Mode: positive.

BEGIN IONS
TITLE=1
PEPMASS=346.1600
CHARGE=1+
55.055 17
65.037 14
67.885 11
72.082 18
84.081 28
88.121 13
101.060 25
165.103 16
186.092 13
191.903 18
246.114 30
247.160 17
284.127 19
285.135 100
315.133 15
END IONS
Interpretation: By mass alone: 165.103 C9H13N2O+, 101.060 C5H9O2+, 84.081 C5H10N+, 72.082 C4H10N+, 55.055 C4H7+. Often a marker: 84.081 (lysine or pipecolate immonium); isomers are possible. RT 46 s.

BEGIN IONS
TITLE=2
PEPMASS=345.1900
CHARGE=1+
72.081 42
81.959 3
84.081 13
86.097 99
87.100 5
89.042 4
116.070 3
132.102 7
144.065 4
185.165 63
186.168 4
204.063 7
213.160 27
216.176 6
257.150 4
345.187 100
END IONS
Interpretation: By mass alone: 86.097 C5H12N+, 84.081 C5H10N+, 72.081 C4H10N+. Often a marker: 86.097 (leucine or isoleucine immonium); isomers are possible. RT 172 s.

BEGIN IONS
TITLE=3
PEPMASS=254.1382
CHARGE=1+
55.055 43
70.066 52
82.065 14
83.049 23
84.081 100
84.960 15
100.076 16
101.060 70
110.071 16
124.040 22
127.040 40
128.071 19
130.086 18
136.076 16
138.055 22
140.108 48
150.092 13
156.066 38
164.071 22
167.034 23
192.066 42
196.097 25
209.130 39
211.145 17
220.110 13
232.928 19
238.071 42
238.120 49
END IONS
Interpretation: Tentative composition C13H20NO4+. This scan alone may not settle the call. RT 34 s.
Peak assignments: m/z 55.055 C4H7+; m/z 70.066 C4H8N+; m/z 82.065 C5H8N+; m/z 83.049 C5H7O+; m/z 84.081 C5H10N+; m/z 100.076 C5H10NO+; m/z 101.060 C5H9O2+; m/z 124.040 C6H6NO2+; m/z 127.040 C6H7O3+; m/z 128.071 C6H10NO2+; m/z 130.086 C6H12NO2+; m/z 136.076 C8H10NO+; m/z 138.055 C7H8NO2+; m/z 140.108 C8H14NO+; m/z 150.092 C9H12NO+; m/z 156.066 C7H10NO3+; m/z 164.071 C9H10NO2+; m/z 167.034 C8H7O4+; m/z 192.066 C10H10NO3+; m/z 196.097 C10H14NO3+; m/z 220.110 C13H16O3+•; m/z 238.120 C13H18O4+•

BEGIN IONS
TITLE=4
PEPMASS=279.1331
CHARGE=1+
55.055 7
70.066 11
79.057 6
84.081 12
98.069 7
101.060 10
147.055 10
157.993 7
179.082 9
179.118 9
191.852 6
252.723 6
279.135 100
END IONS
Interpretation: Tentative composition C14H19N2O4+. This scan alone may not settle the call. RT 49 s.
Peak assignments: m/z 55.055 C4H7+; m/z 70.066 C4H8N+; m/z 84.081 C5H10N+; m/z 101.060 C5H9O2+; m/z 147.055 C8H7N2O+; m/z 179.082 C9H11N2O2+; m/z 179.118 C10H15N2O+; m/z 279.135 precursor

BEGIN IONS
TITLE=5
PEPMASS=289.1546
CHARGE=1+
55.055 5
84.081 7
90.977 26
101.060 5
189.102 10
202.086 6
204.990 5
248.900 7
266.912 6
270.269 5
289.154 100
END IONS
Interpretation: By mass alone: 84.081 C5H10N+, 55.055 C4H7+. Often a marker: 84.081 (lysine or pipecolate immonium); isomers are possible. RT 169 s.

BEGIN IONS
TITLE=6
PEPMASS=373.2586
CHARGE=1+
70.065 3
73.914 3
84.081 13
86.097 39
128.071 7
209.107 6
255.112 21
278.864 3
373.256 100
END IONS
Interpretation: By mass alone: 128.071 C6H10NO2+, 86.097 C5H12N+, 84.081 C5H10N+, 70.065 C4H8N+. Often a marker: 86.097 (leucine or isoleucine immonium), 84.081 (lysine or pipecolate immonium); isomers are possible. RT 170 s.

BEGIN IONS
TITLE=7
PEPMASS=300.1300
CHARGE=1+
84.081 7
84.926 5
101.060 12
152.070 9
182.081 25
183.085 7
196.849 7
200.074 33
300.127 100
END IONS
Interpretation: By mass alone: 101.060 C5H9O2+, 84.081 C5H10N+. Often a marker: 84.081 (lysine or pipecolate immonium); isomers are possible. RT 118 s.

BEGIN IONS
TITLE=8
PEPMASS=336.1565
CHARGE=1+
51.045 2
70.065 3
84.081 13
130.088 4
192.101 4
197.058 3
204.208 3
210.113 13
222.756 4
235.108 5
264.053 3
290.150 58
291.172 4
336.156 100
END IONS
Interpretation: Tentative composition C16H22N3O5+. RT 141 s.
Peak assignments: m/z 70.065 C4H8N+; m/z 84.081 C5H10N+; m/z 192.101 C11H14NO2+; m/z 210.113 C11H16NO3+; m/z 235.108 C12H15N2O3+; m/z 290.150 C15H20N3O3+; m/z 336.156 precursor

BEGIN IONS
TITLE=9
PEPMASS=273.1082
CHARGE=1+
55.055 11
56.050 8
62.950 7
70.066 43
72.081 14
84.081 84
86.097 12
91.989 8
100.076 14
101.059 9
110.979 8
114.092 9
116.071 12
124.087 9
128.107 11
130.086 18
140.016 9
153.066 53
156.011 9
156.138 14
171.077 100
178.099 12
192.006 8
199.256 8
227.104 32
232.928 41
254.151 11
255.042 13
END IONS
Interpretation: Tentative composition C11H17N2O6+. RT 35 s.
Peak assignments: m/z 55.055 C4H7+; m/z 56.050 C3H6N+; m/z 70.066 C4H8N+; m/z 72.081 C4H10N+; m/z 84.081 C5H10N+; m/z 86.097 C5H12N+; m/z 100.076 C5H10NO+; m/z 101.059 C5H9O2+; m/z 114.092 C6H12NO+; m/z 116.071 C5H10NO2+; m/z 128.107 C7H14NO+; m/z 130.086 C6H12NO2+; m/z 153.066 C7H9N2O2+; m/z 171.077 C7H11N2O3+; m/z 227.104 C10H15N2O4+

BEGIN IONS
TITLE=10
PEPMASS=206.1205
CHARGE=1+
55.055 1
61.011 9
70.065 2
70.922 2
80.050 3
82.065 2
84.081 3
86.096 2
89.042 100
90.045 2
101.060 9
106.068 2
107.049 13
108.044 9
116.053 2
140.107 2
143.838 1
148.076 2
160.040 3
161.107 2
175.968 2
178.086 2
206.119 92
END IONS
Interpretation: Tentative formulas, best first: C9H20NO2S+ 0.82. Top candidate: [M+H]+ of C9H19NO2S. Under C9H20NO2S+: peaks explained: 107.049 C7H7O+, 101.060 C5H9O2+, 89.042 C4H9S+, 61.011 C2H5S+. RT 35 s.

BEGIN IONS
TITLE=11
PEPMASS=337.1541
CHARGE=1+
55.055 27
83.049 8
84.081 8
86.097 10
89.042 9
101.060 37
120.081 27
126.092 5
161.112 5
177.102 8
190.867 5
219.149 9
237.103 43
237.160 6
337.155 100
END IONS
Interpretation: Tentative formulas, best first: C20H21N2O3+ 0.87. Top candidate: [M+H]+ of C20H20N2O3. Under C20H21N2O3+: fragment formulas: 237.103 C15H13N2O+, 177.102 C10H13N2O+, 126.092 C7H12NO+, 120.081 C8H10N+, 101.060 C5H9O2+, 86.097 C5H12N+, 84.081 C5H10N+, 83.049 C5H7O+, 55.055 C4H7+. RT 180 s.

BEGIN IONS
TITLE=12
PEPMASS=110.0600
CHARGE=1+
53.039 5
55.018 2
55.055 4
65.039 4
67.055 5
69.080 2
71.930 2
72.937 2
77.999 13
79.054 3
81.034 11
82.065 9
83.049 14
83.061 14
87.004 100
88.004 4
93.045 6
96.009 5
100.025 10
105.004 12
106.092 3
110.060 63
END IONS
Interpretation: Ion formula C6H8NO+; adduct and structure open. Much of the strong signal is not assigned to this ion. RT 35 s.

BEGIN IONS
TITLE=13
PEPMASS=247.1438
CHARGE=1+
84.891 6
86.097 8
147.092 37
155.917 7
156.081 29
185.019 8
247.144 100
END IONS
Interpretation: Tentative composition C14H19N2O2+. RT 104 s.
Peak assignments: m/z 86.097 C5H12N+; m/z 147.092 C9H11N2+; m/z 156.081 C11H10N+; m/z 247.144 precursor

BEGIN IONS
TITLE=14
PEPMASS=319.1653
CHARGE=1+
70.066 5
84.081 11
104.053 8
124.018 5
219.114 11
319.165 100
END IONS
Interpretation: Ion C17H23N2O4+, likely [M+H]+ of C17H22N2O4; structure open. This scan alone may not settle the call. RT 150 s.
Peak assignments: m/z 70.066 C4H8N+; m/z 84.081 C5H10N+; m/z 219.114 C12H15N2O2+; m/z 319.165 precursor

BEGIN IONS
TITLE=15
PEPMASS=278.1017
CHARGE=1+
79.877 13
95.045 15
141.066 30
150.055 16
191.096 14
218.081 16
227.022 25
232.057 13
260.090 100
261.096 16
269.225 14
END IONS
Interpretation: Mass differences fit C2H4O2 to 218.081. By mass alone: 141.066 C6H9N2O2+. RT 99 s.

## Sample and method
Species: Rattus norvegicus
Mass spectrometer: Q Exactive
Preparation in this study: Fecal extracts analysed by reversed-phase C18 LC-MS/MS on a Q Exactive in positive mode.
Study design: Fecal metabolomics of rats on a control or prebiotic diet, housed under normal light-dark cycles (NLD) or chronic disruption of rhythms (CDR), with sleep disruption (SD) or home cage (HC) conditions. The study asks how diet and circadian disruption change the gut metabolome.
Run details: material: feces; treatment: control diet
Study: ONR Primary - Rat - fecal
